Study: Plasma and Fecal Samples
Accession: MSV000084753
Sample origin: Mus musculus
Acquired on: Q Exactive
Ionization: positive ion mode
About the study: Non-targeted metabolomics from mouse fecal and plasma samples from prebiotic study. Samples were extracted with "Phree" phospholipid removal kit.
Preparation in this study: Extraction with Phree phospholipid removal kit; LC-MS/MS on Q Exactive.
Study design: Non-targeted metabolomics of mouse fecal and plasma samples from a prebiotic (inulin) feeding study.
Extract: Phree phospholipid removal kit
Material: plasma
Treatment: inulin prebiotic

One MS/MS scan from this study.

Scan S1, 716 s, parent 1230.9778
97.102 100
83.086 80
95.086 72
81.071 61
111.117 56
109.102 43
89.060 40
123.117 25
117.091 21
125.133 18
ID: By mass alone: 125.133 C9H17+, 123.117 C9H15+, 117.091 C6H13O2+, 111.117 C8H15+, 109.102 C8H13+, 97.102 C7H13+, 95.086 C7H11+, 89.060 C4H9O2+, 83.086 C6H11+, 81.071 C6H9+. No formula scored well. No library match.
